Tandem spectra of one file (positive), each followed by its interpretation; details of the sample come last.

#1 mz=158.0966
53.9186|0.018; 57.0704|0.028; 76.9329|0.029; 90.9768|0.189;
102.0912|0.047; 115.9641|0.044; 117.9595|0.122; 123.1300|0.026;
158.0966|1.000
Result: Reads as inorganic or metal-containing ion. This scan alone may not settle the call. RT = 11.4 min

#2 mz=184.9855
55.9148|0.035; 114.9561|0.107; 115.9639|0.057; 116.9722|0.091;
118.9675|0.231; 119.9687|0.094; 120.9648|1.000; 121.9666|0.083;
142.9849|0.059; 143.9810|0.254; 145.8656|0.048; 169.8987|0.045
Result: Reads as inorganic or metal-containing ion. RT = 11.4 min

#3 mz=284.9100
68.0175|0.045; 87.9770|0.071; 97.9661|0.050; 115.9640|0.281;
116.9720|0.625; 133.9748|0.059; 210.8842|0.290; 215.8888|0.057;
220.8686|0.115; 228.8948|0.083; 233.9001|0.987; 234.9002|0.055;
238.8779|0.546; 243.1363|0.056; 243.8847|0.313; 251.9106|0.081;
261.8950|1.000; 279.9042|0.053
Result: Reads as inorganic or metal-containing ion. RT = 11.6 min

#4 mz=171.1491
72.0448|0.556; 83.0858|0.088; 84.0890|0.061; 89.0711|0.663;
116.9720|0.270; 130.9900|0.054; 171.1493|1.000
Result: Tentatively 3-Cyclohexyl-1,1-dimethylurea, CN(C)C(=O)NC1CCCCC1 (C9H18N2O, [M+H]+). RT = 11.6 min.
Candidates for C9H18N2O [M+H]+, with the chance of each: 3-Cyclohexyl-1,1-dimethylurea, CN(C)C(=O)NC1CCCCC1 57%; not listed 43%
Peak formulas, by exact mass: 72.0448 C3H6NO+ (loss of C6H13N); 83.0858 C6H11+ (loss of C3H8N2O); 89.0711 C3H9N2O+ (loss of C6H10); 171.1493 C9H19N2O+ (precursor)

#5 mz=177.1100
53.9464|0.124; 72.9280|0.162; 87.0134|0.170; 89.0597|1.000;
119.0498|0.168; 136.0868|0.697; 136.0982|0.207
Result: Possibly a dimer of the ion at 89.0597. No formula scored well. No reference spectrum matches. RT = 11.7 min

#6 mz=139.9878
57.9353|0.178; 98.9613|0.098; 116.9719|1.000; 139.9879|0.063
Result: Probably not a sample metabolite as such: nickel adduct ion, NiC4H6N2+. RT = 11.7 min

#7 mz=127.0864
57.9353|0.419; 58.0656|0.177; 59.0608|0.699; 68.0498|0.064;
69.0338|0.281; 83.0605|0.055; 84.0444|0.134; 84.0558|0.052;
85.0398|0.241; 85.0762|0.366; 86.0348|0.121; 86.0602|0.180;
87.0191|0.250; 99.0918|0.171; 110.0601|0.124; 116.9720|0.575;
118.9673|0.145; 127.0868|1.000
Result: C6H11N2O+; most likely C6H10N2O as [M+H]+. No structure assigned. RT = 11.7 min.
Candidates for C6H10N2O [M+H]+, with the chance of each: 2,4-dimethyl-4,5-dihydro-1H-pyrimidin-6-one, CC1=NC(C)CC(=O)N1 45%; 2-methyl-1,4,5,6-tetrahydro-1,3-diazepin-7-one, CC1=NCCCC(=O)N1 6%; not listed 49%
Peak formulas, by exact mass: 58.0656 C3H8N+ (loss of C3H3NO); 59.0608 C2H7N2+ (loss of C4H4O); 68.0498 C4H6N+ (loss of C2H5NO); 69.0338 C4H5O+ (loss of C2H6N2); 83.0605 C4H7N2+ (loss of C2H4O); 84.0444 C4H6NO+ (loss of C2H5N); 85.0398 C3H5N2O+ (loss of C3H6); 85.0762 C4H9N2+ (loss of C2H2O); 86.0602 C4H8NO+ (loss of C2H3N); 99.0918 C5H11N2+ (loss of CO); 110.0601 C6H8NO+ (loss of NH3); 127.0868 C6H11N2O+ (precursor)

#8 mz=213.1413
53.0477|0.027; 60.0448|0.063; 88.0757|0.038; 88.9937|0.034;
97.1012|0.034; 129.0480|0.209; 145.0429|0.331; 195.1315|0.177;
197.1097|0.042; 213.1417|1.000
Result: Mass differences fit H2O to 195.1315. Small ions: 97.1012 C7H13+. No formula scored well. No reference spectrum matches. RT = 11.7 min

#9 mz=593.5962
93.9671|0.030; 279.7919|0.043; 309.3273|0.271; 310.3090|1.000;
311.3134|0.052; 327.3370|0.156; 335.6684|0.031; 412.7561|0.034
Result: The ion is C38H77N2O2+. RT = 11.7 min

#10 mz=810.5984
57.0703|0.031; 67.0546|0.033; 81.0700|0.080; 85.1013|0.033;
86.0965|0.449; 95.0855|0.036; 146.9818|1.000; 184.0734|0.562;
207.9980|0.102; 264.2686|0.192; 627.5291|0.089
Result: The ion is C46H85NO8P+. This scan alone may not settle the call. RT = 11.8 min.
Peak formulas, by exact mass: 81.0700 C6H9+; 86.0965 C5H12N+; 184.0734 C5H15NO4P+; 264.2686 C18H34N+

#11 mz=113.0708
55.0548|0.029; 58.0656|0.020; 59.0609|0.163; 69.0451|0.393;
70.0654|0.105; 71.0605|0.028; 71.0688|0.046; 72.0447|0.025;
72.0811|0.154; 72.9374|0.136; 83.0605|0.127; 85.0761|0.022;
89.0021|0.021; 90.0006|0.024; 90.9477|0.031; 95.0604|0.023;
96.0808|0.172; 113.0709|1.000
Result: C5H9N2O+; most likely C5H8N2O as [M+H]+. No structure assigned. RT = 11.8 min.
Candidates for C5H8N2O [M+H]+, with the chance of each: OCCn1ccnc1 18%; not listed 82%
Peak formulas, by exact mass: 55.0548 C4H7+ (loss of CH2N2O); 58.0656 C3H8N+ (loss of C2HNO); 59.0609 C2H7N2+ (loss of C3H2O); 69.0451 C3H5N2+ (loss of C2H4O); 70.0654 C4H8N+ (loss of HNCO); 71.0605 C3H7N2+ (loss of C2H2O); 72.0447 C3H6NO+ (loss of C2H3N); 83.0605 C4H7N2+ (loss of CH2O); 85.0761 C4H9N2+ (loss of CO); 95.0604 C5H7N2+ (loss of H2O); 113.0709 C5H9N2O+ (precursor)

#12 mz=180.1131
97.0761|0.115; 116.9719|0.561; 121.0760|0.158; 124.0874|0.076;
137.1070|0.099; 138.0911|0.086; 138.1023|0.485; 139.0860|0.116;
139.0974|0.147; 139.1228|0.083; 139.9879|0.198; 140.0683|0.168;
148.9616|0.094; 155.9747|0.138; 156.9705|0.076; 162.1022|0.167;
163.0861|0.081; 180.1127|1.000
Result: Best ion formula, uncertain: C9H14N3O+. RT = 11.8 min

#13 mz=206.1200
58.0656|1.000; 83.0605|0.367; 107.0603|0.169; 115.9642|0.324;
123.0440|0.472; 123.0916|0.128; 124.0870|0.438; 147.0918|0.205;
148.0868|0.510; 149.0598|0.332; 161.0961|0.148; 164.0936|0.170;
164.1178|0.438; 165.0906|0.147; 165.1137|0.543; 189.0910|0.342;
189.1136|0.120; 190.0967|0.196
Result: Small ions: 58.0656 C3H8N+. No formula scored well. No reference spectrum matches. RT = 11.8 min

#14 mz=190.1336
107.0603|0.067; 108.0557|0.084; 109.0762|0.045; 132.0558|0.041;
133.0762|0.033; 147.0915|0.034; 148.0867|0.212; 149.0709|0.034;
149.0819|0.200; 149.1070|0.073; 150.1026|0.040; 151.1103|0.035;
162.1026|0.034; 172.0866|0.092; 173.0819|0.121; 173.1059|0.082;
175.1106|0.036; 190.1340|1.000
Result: Best ion formula, uncertain: C11H16N3+. This scan alone may not settle the call. RT = 11.8 min.
Peak formulas, by exact mass: 107.0603 C6H7N2+ (loss of C5H9N); 108.0557 C5H6N3+ (loss of C6H10); 109.0762 C6H9N2+ (loss of C5H7N); 132.0558 C7H6N3+ (loss of C4H10); 133.0762 C8H9N2+ (loss of C3H7N); 147.0915 C9H11N2+ (loss of C2H5N); 148.0867 C8H10N3+ (loss of C3H6); 149.1070 C9H13N2+ (loss of C2H3N); 150.1026 C8H12N3+ (loss of C3H4); 151.1103 C8H13N3+•; 162.1026 C9H12N3+ (loss of C2H4); 175.1106 C10H13N3+•; 190.1340 C11H16N3+ (precursor)

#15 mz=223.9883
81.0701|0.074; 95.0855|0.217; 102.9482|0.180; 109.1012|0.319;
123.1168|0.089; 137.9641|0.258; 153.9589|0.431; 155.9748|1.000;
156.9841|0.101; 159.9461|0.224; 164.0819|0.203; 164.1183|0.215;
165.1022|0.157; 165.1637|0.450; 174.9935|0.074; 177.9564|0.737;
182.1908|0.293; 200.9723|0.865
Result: Reads as inorganic or metal-containing ion. RT = 11.8 min

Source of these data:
Organism: Mus musculus
Instrument: Q Exactive
Preparation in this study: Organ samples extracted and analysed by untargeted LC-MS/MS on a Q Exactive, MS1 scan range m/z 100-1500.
Run details: sex: female; material: lung
Dataset: ABX 3D Mouse Plates 22-28
MassIVE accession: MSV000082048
